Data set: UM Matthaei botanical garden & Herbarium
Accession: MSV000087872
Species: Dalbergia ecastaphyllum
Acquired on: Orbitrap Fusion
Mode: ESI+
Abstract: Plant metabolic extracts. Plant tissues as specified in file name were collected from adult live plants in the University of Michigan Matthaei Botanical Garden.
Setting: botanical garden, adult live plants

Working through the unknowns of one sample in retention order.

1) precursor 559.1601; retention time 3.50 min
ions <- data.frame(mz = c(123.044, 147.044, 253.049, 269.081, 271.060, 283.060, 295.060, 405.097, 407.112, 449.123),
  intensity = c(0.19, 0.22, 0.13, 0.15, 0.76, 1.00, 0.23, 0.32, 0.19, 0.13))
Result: Ion C31H27O10+, likely [M+H]+ of C31H26O10; structure open.
Peak assignments: 449.123 C25H21O8+; 407.112 C23H19O7+; 405.097 C23H17O7+; 295.060 C17H11O5+; 283.060 C16H11O5+; 271.060 C15H11O5+; 269.081 C16H13O4+; 253.049 C15H9O4+; 147.044 C9H7O2+; 123.044 C7H7O2+

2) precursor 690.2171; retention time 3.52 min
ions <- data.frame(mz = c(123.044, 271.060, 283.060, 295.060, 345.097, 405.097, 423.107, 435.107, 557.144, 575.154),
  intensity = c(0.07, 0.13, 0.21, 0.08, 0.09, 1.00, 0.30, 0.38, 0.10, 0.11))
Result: Ranked ion formulas (unconfirmed): C36H36NO13+, score 0.27. Fragments with one fitting formula: 123.044 C7H7O2+.

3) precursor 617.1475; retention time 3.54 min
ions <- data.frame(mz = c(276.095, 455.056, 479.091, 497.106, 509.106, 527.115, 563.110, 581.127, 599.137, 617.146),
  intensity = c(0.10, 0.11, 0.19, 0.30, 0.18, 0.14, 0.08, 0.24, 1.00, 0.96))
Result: Likely Vicenin 2, O=c1cc(-c2ccc(O)cc2)oc2c(C3OC(CO)C(O)C(O)C3O)c(O)c(C3OC(CO)C(O)C(O)C3O)c(O)c12 (C27H30O15, [M+Na]+). Class: Flavonoids.
Structure candidates for C27H30O15 [M+Na]+, most likely first: Vicenin 2, O=c1cc(-c2ccc(O)cc2)oc2c(C3OC(CO)C(O)C(O)C3O)c(O)c(C3OC(CO)C(O)C(O)C3O)c(O)c12 0.81; O=c1c(-c2ccc(O)cc2)coc2c(C3OC(CO)C(O)C(O)C3O)c(O)c(C3OC(CO)C(O)C(O)C3O)c(O)c12 0.04; none of these 0.15
Peak assignments: 617.146 C27H30NaO15+ precursor; 599.137 C27H28NaO14+ (H2O lost); 509.106 C24H22NaO11+; 497.106 C23H22NaO11+

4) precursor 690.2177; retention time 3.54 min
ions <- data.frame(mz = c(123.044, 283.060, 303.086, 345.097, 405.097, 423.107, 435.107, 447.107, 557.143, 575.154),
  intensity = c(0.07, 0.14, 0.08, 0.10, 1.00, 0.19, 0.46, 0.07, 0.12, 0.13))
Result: Ranked ion formulas (unconfirmed): C36H36NO13+, score 0.62. Assuming C36H36NO13+: peaks explained: 575.154 C31H27O11+, 557.143 C31H25O10+, 447.107 C25H19O8+, 435.107 C24H19O8+, 423.107 C23H19O8+, 405.097 C23H17O7+, 345.097 C18H17O7+, 303.086 C16H15O6+, 283.060 C16H11O5+, 123.044 C7H7O2+.

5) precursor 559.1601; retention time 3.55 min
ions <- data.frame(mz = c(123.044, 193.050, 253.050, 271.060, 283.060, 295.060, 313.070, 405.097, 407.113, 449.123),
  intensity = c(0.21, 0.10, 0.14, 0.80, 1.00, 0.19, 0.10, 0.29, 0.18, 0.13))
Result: Ion C31H27O10+, likely [M+H]+ of C31H26O10; structure open.
Peak assignments: 449.123 C25H21O8+; 407.113 C23H19O7+; 405.097 C23H17O7+; 313.070 C17H13O6+; 295.060 C17H11O5+; 283.060 C16H11O5+; 271.060 C15H11O5+; 253.050 C15H9O4+; 193.050 C10H9O4+; 123.044 C7H7O2+

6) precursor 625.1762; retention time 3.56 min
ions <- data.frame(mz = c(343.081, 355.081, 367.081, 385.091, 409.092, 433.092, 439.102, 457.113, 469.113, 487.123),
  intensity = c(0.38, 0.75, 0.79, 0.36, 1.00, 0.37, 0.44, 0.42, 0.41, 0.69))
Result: Ion formula C28H33O16+; adduct and structure open.
Peak assignments: 487.123 C24H23O11+; 457.113 C23H21O10+; 385.091 C20H17O8+; 367.081 C20H15O7+; 355.081 C19H15O7+; 343.081 C18H15O7+

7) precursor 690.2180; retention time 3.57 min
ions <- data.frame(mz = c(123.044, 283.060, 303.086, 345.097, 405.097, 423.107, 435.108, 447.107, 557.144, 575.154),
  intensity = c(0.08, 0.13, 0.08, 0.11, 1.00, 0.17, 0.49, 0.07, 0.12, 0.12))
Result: Ranked ion formulas (unconfirmed): C36H36NO13+, score 0.63. Assuming C36H36NO13+: fragments: 575.154 C31H27O11+, 557.144 C31H25O10+, 447.107 C25H19O8+, 435.108 C24H19O8+, 423.107 C23H19O8+, 405.097 C23H17O7+, 345.097 C18H17O7+, 303.086 C16H15O6+, 283.060 C16H11O5+, 123.044 C7H7O2+.

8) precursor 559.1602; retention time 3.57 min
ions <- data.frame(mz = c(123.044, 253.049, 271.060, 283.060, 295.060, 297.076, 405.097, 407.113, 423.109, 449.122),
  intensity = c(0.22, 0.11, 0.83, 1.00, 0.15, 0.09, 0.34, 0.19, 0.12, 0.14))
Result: Ion C31H27O10+, likely [M+H]+ of C31H26O10; structure open.
Peak assignments: 449.122 C25H21O8+; 423.109 C23H19O8+; 407.113 C23H19O7+; 405.097 C23H17O7+; 297.076 C17H13O5+; 295.060 C17H11O5+; 283.060 C16H11O5+; 271.060 C15H11O5+; 253.049 C15H9O4+; 123.044 C7H7O2+

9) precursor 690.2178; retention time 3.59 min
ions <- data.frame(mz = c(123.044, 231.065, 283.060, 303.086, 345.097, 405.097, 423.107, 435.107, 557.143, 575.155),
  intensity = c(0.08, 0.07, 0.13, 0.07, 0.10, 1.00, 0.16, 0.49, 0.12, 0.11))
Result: Ranked ion formulas (unconfirmed): C36H36NO13+, score 0.63. Assuming C36H36NO13+: fragment formulas: 575.155 C31H27O11+, 557.143 C31H25O10+, 435.107 C24H19O8+, 423.107 C23H19O8+, 405.097 C23H17O7+, 345.097 C18H17O7+, 303.086 C16H15O6+, 283.060 C16H11O5+, 231.065 C13H11O4+, 123.044 C7H7O2+.

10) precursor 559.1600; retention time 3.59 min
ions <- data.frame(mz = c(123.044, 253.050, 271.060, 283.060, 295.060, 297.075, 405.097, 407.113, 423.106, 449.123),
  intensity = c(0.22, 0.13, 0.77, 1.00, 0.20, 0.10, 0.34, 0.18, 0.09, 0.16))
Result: Ion C31H27O10+, likely [M+H]+ of C31H26O10; structure open.
Peak assignments: 449.123 C25H21O8+; 407.113 C23H19O7+; 405.097 C23H17O7+; 297.075 C17H13O5+; 295.060 C17H11O5+; 283.060 C16H11O5+; 271.060 C15H11O5+; 253.050 C15H9O4+; 123.044 C7H7O2+

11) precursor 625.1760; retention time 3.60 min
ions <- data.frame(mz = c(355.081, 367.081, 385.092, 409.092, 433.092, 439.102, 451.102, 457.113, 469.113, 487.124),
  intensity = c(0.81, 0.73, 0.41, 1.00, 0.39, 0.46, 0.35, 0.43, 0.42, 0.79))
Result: Ion formula C28H33O16+; adduct and structure open.
Peak assignments: 487.124 C24H23O11+; 457.113 C23H21O10+; 385.092 C20H17O8+; 367.081 C20H15O7+; 355.081 C19H15O7+

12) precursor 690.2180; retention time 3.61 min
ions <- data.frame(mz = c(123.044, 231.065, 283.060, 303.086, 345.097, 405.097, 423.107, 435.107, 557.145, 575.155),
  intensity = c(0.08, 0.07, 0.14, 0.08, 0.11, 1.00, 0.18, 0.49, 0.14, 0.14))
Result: Ranked ion formulas (unconfirmed): C36H36NO13+, score 0.64. Assuming C36H36NO13+: fragments: 575.155 C31H27O11+, 557.145 C31H25O10+, 435.107 C24H19O8+, 423.107 C23H19O8+, 405.097 C23H17O7+, 345.097 C18H17O7+, 303.086 C16H15O6+, 283.060 C16H11O5+, 231.065 C13H11O4+, 123.044 C7H7O2+.

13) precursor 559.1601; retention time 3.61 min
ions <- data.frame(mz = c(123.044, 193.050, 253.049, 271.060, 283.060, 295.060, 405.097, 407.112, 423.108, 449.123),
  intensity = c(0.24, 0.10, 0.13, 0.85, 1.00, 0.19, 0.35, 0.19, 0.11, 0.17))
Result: Ion C31H27O10+, likely [M+H]+ of C31H26O10; structure open.
Peak assignments: 449.123 C25H21O8+; 423.108 C23H19O8+; 407.112 C23H19O7+; 405.097 C23H17O7+; 295.060 C17H11O5+; 283.060 C16H11O5+; 271.060 C15H11O5+; 253.049 C15H9O4+; 193.050 C10H9O4+; 123.044 C7H7O2+

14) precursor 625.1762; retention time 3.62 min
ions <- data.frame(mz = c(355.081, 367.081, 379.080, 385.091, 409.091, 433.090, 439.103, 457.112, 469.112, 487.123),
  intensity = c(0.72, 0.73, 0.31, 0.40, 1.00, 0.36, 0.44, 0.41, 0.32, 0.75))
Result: Ion formula C28H33O16+; adduct and structure open.
Peak assignments: 487.123 C24H23O11+; 457.112 C23H21O10+; 385.091 C20H17O8+; 367.081 C20H15O7+; 355.081 C19H15O7+

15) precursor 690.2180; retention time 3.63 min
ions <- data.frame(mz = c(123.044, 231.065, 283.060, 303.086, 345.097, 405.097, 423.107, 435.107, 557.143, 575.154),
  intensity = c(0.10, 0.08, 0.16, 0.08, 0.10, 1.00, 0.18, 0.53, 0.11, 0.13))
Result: Ranked ion formulas (unconfirmed): C36H36NO13+, score 0.64. Assuming C36H36NO13+: main product ions: 575.154 C31H27O11+, 557.143 C31H25O10+, 435.107 C24H19O8+, 423.107 C23H19O8+, 405.097 C23H17O7+, 345.097 C18H17O7+, 303.086 C16H15O6+, 283.060 C16H11O5+, 231.065 C13H11O4+, 123.044 C7H7O2+.

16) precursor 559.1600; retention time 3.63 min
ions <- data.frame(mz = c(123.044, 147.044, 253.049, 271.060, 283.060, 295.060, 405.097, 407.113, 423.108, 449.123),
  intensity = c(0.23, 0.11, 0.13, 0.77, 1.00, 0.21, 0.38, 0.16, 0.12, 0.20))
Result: Ion C31H27O10+, likely [M+H]+ of C31H26O10; structure open.
Peak assignments: 449.123 C25H21O8+; 423.108 C23H19O8+; 407.113 C23H19O7+; 405.097 C23H17O7+; 295.060 C17H11O5+; 283.060 C16H11O5+; 271.060 C15H11O5+; 253.049 C15H9O4+; 147.044 C9H7O2+; 123.044 C7H7O2+

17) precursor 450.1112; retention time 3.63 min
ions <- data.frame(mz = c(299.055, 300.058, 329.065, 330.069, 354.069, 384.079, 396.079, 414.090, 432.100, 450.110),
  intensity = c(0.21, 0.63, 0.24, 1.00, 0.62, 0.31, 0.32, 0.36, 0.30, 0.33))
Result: Losses from the precursor: H2O to 432.100, 2 H2O to 414.090, 3 H2O to 396.079.

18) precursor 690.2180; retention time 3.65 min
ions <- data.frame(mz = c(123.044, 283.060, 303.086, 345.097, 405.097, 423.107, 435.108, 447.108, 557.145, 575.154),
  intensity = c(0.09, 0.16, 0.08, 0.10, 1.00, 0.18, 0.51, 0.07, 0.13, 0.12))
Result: Ranked ion formulas (unconfirmed): C36H36NO13+, score 0.59. Assuming C36H36NO13+: peaks explained: 575.154 C31H27O11+, 557.145 C31H25O10+, 447.108 C25H19O8+, 435.108 C24H19O8+, 423.107 C23H19O8+, 405.097 C23H17O7+, 345.097 C18H17O7+, 303.086 C16H15O6+, 283.060 C16H11O5+, 123.044 C7H7O2+.

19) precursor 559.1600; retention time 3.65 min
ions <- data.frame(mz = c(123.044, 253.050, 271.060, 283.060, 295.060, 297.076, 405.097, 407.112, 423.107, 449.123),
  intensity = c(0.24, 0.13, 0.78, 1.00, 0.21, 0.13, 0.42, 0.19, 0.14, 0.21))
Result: Ion C31H27O10+, likely [M+H]+ of C31H26O10; structure open.
Peak assignments: 449.123 C25H21O8+; 423.107 C23H19O8+; 407.112 C23H19O7+; 405.097 C23H17O7+; 297.076 C17H13O5+; 295.060 C17H11O5+; 283.060 C16H11O5+; 271.060 C15H11O5+; 253.050 C15H9O4+; 123.044 C7H7O2+

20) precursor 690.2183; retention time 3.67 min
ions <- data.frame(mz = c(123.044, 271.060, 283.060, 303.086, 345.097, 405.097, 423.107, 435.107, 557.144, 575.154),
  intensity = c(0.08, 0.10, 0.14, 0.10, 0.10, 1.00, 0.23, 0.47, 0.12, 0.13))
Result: Ranked ion formulas (unconfirmed): C36H36NO13+, score 0.62. Assuming C36H36NO13+: peaks explained: 575.154 C31H27O11+, 557.144 C31H25O10+, 435.107 C24H19O8+, 423.107 C23H19O8+, 405.097 C23H17O7+, 345.097 C18H17O7+, 303.086 C16H15O6+, 283.060 C16H11O5+, 271.060 C15H11O5+, 123.044 C7H7O2+.

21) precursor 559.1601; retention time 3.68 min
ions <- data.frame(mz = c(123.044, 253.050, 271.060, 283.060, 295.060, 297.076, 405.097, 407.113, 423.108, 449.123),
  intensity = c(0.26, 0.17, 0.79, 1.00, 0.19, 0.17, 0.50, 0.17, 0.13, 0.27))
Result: Ion C31H27O10+, likely [M+H]+ of C31H26O10; structure open.
Peak assignments: 449.123 C25H21O8+; 423.108 C23H19O8+; 407.113 C23H19O7+; 405.097 C23H17O7+; 297.076 C17H13O5+; 295.060 C17H11O5+; 283.060 C16H11O5+; 271.060 C15H11O5+; 253.050 C15H9O4+; 123.044 C7H7O2+

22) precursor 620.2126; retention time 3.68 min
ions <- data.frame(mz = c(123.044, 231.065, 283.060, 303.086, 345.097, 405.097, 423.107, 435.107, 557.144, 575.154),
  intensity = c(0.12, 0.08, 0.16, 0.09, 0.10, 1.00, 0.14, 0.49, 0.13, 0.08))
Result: Ion C33H34NO11+, likely [M+NH4]+ of C33H30O11; structure open.
Peak assignments: 575.154 C31H27O11+ (C2H7N lost); 557.144 C31H25O10+ (C2H9NO lost); 435.107 C24H19O8+; 423.107 C23H19O8+; 405.097 C23H17O7+; 345.097 C18H17O7+; 303.086 C16H15O6+; 283.060 C16H11O5+; 231.065 C13H11O4+; 123.044 C7H7O2+

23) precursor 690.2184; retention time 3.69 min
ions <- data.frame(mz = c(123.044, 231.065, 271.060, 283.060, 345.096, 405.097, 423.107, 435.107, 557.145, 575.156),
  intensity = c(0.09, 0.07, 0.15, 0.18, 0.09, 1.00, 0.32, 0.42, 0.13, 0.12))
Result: Ranked ion formulas (unconfirmed): C36H36NO13+, score 0.63. Assuming C36H36NO13+: assigned ions: 575.156 C31H27O11+, 557.145 C31H25O10+, 435.107 C24H19O8+, 423.107 C23H19O8+, 405.097 C23H17O7+, 345.096 C18H17O7+, 283.060 C16H11O5+, 271.060 C15H11O5+, 231.065 C13H11O4+, 123.044 C7H7O2+.

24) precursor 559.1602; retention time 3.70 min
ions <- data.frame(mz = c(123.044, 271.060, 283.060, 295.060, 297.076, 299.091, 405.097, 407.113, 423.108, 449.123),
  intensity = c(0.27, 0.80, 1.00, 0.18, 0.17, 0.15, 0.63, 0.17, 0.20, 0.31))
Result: Ion C31H27O10+, likely [M+H]+ of C31H26O10; structure open.
Peak assignments: 449.123 C25H21O8+; 423.108 C23H19O8+; 407.113 C23H19O7+; 405.097 C23H17O7+; 299.091 C17H15O5+; 297.076 C17H13O5+; 295.060 C17H11O5+; 283.060 C16H11O5+; 271.060 C15H11O5+; 123.044 C7H7O2+

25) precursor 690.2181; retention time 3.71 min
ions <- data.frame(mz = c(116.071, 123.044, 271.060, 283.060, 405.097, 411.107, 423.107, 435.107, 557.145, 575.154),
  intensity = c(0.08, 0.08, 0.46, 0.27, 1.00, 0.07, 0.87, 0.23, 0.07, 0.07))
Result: Ranked ion formulas (unconfirmed): C36H36NO13+, score 0.62. Assuming C36H36NO13+: fragment formulas: 575.154 C31H27O11+, 557.145 C31H25O10+, 435.107 C24H19O8+, 423.107 C23H19O8+, 411.107 C22H19O8+, 405.097 C23H17O7+, 283.060 C16H11O5+, 271.060 C15H11O5+, 123.044 C7H7O2+, 116.071 C5H10NO2+.

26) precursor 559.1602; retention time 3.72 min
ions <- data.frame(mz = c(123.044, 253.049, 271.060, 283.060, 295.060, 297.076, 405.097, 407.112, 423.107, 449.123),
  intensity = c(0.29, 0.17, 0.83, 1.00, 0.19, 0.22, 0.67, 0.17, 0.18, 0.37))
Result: Ion C31H27O10+, likely [M+H]+ of C31H26O10; structure open.
Peak assignments: 449.123 C25H21O8+; 423.107 C23H19O8+; 407.112 C23H19O7+; 405.097 C23H17O7+; 297.076 C17H13O5+; 295.060 C17H11O5+; 283.060 C16H11O5+; 271.060 C15H11O5+; 253.049 C15H9O4+; 123.044 C7H7O2+

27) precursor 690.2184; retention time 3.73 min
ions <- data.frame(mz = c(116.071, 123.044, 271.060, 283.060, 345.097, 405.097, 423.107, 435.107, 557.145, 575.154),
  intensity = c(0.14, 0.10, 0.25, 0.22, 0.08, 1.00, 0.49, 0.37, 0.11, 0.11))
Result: Ranked ion formulas (unconfirmed): C36H36NO13+, score 0.61. Assuming C36H36NO13+: assigned ions: 575.154 C31H27O11+, 557.145 C31H25O10+, 435.107 C24H19O8+, 423.107 C23H19O8+, 405.097 C23H17O7+, 345.097 C18H17O7+, 283.060 C16H11O5+, 271.060 C15H11O5+, 123.044 C7H7O2+, 116.071 C5H10NO2+.

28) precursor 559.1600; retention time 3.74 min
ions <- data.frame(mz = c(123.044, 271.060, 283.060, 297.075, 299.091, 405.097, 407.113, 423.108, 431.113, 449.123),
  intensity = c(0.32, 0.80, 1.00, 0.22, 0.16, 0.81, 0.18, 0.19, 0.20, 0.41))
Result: Ion C31H27O10+, likely [M+H]+ of C31H26O10; structure open.
Peak assignments: 449.123 C25H21O8+; 431.113 C25H19O7+; 423.108 C23H19O8+; 407.113 C23H19O7+; 405.097 C23H17O7+; 299.091 C17H15O5+; 297.075 C17H13O5+; 283.060 C16H11O5+; 271.060 C15H11O5+; 123.044 C7H7O2+

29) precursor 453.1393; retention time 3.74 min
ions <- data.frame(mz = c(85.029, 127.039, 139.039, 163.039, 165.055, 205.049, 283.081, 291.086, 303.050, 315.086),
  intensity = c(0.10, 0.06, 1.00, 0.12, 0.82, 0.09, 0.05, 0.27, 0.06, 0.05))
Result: [M+H]+ of C21H24O11; a weak lead is Catechin 7-O-glucopyranoside, OCC1OC(Oc2cc(O)c3c(c2)OC(c2ccc(O)c(O)c2)C(O)C3)C(O)C(O)C1O or something close to it.
Structure candidates for C21H24O11 [M+H]+, most likely first: Catechin 7-O-glucopyranoside, OCC1OC(Oc2cc(O)c3c(c2)OC(c2ccc(O)c(O)c2)C(O)C3)C(O)C(O)C1O 0.27; Catechin-5-O-glucoside, OCC1OC(Oc2cc(O)cc3c2CC(O)C(c2ccc(O)c(O)c2)O3)C(O)C(O)C1O 0.12; Catechin 3'-glucoside, OCC1OC(Oc2cc(C3Oc4cc(O)cc(O)c4CC3O)ccc2O)C(O)C(O)C1O 0.03; none of these 0.58
Peak assignments: 315.086 C17H15O6+; 303.050 C15H11O7+; 291.086 C15H15O6+; 283.081 C13H15O7+; 205.049 C11H9O4+; 165.055 C9H9O3+; 163.039 C9H7O3+; 139.039 C7H7O3+; 127.039 C6H7O3+; 85.029 C4H5O2+

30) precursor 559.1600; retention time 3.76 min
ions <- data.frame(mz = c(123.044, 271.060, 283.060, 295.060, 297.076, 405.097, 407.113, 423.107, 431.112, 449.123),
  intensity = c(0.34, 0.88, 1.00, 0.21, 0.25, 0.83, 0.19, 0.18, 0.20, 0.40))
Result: Ion C31H27O10+, likely [M+H]+ of C31H26O10; structure open.
Peak assignments: 449.123 C25H21O8+; 431.112 C25H19O7+; 423.107 C23H19O8+; 407.113 C23H19O7+; 405.097 C23H17O7+; 297.076 C17H13O5+; 295.060 C17H11O5+; 283.060 C16H11O5+; 271.060 C15H11O5+; 123.044 C7H7O2+

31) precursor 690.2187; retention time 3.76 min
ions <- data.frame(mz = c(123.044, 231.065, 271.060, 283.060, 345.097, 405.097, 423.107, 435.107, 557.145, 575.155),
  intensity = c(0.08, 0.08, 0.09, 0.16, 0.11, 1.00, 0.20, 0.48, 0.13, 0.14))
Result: Ranked ion formulas (unconfirmed): C36H36NO13+, score 0.47. Fragments with one fitting formula: 123.044 C7H7O2+.

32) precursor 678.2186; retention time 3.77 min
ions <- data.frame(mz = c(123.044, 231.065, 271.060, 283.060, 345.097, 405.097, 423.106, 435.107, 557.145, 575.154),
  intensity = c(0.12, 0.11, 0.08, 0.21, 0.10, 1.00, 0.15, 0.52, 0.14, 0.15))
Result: Ranked ion formulas (unconfirmed): C27H40N3O15S+, score 0.09. Fragments with one fitting formula: 123.044 C7H7O2+.

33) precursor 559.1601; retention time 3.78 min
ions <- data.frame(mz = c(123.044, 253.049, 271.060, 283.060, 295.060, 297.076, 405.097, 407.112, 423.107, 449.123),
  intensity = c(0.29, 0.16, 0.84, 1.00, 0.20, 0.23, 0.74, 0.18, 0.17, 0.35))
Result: Ion C31H27O10+, likely [M+H]+ of C31H26O10; structure open.
Peak assignments: 449.123 C25H21O8+; 423.107 C23H19O8+; 407.112 C23H19O7+; 405.097 C23H17O7+; 297.076 C17H13O5+; 295.060 C17H11O5+; 283.060 C16H11O5+; 271.060 C15H11O5+; 253.049 C15H9O4+; 123.044 C7H7O2+

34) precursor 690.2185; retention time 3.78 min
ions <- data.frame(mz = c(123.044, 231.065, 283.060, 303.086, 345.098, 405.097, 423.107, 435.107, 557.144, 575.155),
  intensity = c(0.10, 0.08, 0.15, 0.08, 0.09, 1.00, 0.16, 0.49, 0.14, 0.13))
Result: Ranked ion formulas (unconfirmed): C36H36NO13+, score 0.57. Assuming C36H36NO13+: assigned ions: 575.155 C31H27O11+, 557.144 C31H25O10+, 435.107 C24H19O8+, 423.107 C23H19O8+, 405.097 C23H17O7+, 345.098 C18H17O7+, 303.086 C16H15O6+, 283.060 C16H11O5+, 231.065 C13H11O4+, 123.044 C7H7O2+.
